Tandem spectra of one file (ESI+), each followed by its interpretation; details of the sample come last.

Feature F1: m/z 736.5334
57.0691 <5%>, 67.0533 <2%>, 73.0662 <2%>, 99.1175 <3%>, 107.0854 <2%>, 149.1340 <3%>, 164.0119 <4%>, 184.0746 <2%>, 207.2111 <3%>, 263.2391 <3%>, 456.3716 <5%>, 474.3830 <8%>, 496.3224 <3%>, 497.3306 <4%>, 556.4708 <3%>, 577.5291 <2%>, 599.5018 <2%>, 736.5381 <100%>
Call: Precursor loses C6H12O6 to 556.4708. By mass alone: 107.0854 C8H11+. Elutes at 960 s.

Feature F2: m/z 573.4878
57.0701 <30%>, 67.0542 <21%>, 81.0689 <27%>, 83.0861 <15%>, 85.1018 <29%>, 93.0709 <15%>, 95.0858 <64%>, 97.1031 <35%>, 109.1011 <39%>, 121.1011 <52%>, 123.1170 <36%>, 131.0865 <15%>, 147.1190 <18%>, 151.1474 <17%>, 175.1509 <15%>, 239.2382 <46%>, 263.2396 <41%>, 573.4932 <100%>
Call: By mass alone: 123.1170 C9H15+, 121.1011 C9H13+, 109.1011 C8H13+, 95.0858 C7H11+, 67.0542 C5H7+, 57.0701 C4H9+. Elutes at 960 s.

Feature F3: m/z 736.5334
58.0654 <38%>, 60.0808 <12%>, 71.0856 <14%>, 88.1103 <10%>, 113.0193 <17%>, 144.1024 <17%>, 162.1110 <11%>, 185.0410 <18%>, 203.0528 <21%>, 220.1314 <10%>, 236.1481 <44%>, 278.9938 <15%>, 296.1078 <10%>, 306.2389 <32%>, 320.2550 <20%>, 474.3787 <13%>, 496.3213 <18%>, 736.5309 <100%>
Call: By mass alone: 144.1024 C7H14NO2+, 71.0856 C5H11+, 60.0808 C3H10N+, 58.0654 C3H8N+. Elutes at 961 s.

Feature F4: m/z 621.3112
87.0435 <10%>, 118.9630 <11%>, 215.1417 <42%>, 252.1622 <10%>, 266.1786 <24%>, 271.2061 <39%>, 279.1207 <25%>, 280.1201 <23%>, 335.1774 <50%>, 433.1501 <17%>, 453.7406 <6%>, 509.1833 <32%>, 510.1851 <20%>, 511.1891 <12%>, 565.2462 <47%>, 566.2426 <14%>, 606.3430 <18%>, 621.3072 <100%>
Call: Best ion formula, uncertain: C33H51O7P2+. A better scan would help confirm this. Elutes at 961 s.

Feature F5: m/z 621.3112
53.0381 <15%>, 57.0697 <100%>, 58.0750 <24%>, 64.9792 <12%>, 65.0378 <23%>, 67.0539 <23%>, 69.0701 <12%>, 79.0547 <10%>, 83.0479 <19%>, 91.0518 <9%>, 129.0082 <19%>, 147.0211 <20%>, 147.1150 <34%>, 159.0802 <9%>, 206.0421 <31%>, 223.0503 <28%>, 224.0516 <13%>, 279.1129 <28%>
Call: C33H51O7P2+; most likely C33H50O7P2 as [M+H]+. No structure assigned. Likely class: Benzene and substituted derivatives. Elutes at 961 s.
Candidates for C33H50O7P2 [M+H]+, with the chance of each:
  CC(C)(C)c1ccc(OP2OCC3(CO2)COP(=O)(Oc2ccc(C(C)(C)C)cc2C(C)(C)C)OC3)c(C(C)(C)C)c1: 0.06
  CC(C)(C)c1ccc(OP2OCC3(CO2)COP(Oc2ccc(C(C)(C)CO)cc2C(C)(C)C)OC3)c(C(C)(C)C)c1 (in silico): 0.05
  CC(C)(C)c1ccc(OP2OCC3(CO2)COP(Oc2ccc(C(C)(C)C)cc2C(C)(C)CO)OC3)c(C(C)(C)C)c1 (in silico): 0.05
  none of these: 0.84
Annotated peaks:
  279.1129: C8H25O6P2+
  223.0503: C4H17O6P2+
  159.0802: C11H11O+
  147.0211: C5H8O3P+
  79.0547: C6H7+
  69.0701: C5H9+
  67.0539: C5H7+
  65.0378: C5H5+
  57.0697: C4H9+
  53.0381: C4H5+

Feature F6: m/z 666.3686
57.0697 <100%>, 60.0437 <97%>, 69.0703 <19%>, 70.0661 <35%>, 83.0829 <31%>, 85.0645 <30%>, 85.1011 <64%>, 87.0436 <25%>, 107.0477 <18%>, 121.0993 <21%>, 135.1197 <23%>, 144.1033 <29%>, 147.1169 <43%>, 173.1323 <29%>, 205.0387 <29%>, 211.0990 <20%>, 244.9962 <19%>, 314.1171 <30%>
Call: By mass alone: 173.1323 C13H17+, 147.1169 C11H15+, 87.0436 C4H7O2+, 85.1011 C6H13+, 85.0645 C5H9O+, 69.0703 C5H9+, 57.0697 C4H9+. Elutes at 962 s.

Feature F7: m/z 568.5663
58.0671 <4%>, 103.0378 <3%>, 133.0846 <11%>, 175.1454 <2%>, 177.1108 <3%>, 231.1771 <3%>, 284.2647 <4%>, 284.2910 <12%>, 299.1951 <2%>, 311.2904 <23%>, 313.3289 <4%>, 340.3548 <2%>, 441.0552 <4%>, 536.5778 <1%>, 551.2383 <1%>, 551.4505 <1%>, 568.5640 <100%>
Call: Best ion formula, uncertain: C36H74NO3+. A better scan would help confirm this. Elutes at 962 s.

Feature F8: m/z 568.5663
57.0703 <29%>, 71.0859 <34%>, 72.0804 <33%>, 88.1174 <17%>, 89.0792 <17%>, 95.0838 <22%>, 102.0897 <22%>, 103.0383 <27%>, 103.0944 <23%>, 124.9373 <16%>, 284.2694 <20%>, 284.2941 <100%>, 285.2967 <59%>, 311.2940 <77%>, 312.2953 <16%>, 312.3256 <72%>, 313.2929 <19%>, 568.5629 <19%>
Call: Best ion formula, uncertain: C36H74NO3+. Elutes at 962 s.
Annotated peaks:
  568.5629: precursor
  312.3256: C20H42NO+
  311.2940: C20H39O2+
  284.2941: C18H38NO+
  103.0383: C4H7O3+
  72.0804: C4H10N+
  71.0859: C5H11+
  57.0703: C4H9+

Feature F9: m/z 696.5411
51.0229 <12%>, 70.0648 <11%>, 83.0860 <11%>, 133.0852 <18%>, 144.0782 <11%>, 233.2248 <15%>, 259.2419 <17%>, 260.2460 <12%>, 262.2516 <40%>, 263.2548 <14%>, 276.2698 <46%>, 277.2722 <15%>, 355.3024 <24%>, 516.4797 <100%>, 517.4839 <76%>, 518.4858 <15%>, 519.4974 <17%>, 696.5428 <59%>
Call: Best ion formula, uncertain: C40H74NO8+. Elutes at 964 s.

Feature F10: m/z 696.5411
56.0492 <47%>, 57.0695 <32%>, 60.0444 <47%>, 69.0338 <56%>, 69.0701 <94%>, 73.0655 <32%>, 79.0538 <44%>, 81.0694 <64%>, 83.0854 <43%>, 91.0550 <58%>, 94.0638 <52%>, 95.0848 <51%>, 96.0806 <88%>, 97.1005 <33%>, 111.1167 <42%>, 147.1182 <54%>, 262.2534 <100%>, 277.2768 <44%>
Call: Best ion formula, uncertain: C40H74NO8+. Likely class: Sphingolipids. Elutes at 964 s.
Annotated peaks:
  262.2534: C18H32N+
  111.1167: C8H15+
  97.1005: C7H13+
  95.0848: C7H11+
  91.0550: C7H7+
  83.0854: C6H11+
  81.0694: C6H9+
  79.0538: C6H7+
  73.0655: C4H9O+
  69.0701: C5H9+
  69.0338: C4H5O+
  57.0695: C4H9+

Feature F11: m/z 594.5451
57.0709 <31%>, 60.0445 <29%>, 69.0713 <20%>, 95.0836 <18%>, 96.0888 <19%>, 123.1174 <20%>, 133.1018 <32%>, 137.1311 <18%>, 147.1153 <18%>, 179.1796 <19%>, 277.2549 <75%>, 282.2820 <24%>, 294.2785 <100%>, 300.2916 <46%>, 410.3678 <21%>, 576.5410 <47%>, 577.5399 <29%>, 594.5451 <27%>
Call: Best ion formula, uncertain: C37H72NO4+. A better scan would help confirm this. Elutes at 965 s.

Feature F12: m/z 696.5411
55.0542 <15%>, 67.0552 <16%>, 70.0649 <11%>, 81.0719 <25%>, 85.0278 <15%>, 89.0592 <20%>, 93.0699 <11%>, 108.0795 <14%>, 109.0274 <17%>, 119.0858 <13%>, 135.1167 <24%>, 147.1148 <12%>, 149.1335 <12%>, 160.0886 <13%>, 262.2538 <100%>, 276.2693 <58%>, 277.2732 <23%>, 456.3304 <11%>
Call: The ion is C40H74NO8+. Likely class: Sphingolipids. Elutes at 965 s.
Annotated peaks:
  276.2693: C19H34N+
  262.2538: C18H32N+
  160.0886: C11H12O+•
  149.1335: C11H17+
  135.1167: C10H15+
  119.0858: C9H11+
  93.0699: C7H9+
  85.0278: C4H5O2+
  70.0649: C4H8N+
  67.0552: C5H7+
  55.0542: C4H7+

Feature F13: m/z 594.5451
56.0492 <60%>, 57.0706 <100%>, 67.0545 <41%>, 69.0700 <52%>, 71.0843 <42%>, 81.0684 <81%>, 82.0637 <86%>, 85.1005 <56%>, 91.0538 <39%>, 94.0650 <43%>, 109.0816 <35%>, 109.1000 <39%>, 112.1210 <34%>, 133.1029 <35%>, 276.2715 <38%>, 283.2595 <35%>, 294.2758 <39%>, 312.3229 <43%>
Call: Best ion formula, uncertain: C37H72NO4+. A better scan would help confirm this. Elutes at 967 s.

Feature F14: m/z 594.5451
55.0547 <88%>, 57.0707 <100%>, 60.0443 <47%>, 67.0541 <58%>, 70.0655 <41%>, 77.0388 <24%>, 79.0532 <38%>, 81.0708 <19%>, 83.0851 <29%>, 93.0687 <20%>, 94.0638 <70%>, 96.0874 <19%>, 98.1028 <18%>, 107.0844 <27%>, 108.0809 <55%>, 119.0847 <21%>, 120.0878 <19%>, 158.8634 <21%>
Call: A weak lead: Cer 37:2;O3, C37H71NO4, [M+H]+. A better scan would help confirm this. Elutes at 967 s.
Annotated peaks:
  119.0847: C9H11+
  108.0809: C7H10N+
  83.0851: C6H11+
  81.0708: C6H9+
  77.0388: C6H5+
  70.0655: C4H8N+
  67.0541: C5H7+
  60.0443: C2H6NO+
  57.0707: C4H9+
  55.0547: C4H7+

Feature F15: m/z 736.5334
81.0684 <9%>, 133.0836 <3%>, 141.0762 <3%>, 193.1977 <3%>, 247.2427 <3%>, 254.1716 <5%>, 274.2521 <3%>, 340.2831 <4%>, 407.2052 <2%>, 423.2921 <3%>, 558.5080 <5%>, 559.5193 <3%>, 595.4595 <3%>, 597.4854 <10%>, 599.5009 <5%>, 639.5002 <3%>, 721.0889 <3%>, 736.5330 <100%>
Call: A weak lead: HexCer 34:2;O3, C40H75NO9, [M+Na]+. A better scan would help confirm this. Elutes at 967 s.
Annotated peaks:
  736.5330: precursor
  599.5009: C37H68NaO4+
  597.4854: C37H66NaO4+
  595.4595: C38H61NO4+•
  558.5080: C33H68NO5+
  407.2052: C20H32NaO7+
  340.2831: C18H39NNaO3+
  274.2521: C19H32N+
  247.2427: C18H31+

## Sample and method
Organism or sample type: Tolypocladium inflatum
MS platform: 6545 Q-TOF LC/MS
Preparation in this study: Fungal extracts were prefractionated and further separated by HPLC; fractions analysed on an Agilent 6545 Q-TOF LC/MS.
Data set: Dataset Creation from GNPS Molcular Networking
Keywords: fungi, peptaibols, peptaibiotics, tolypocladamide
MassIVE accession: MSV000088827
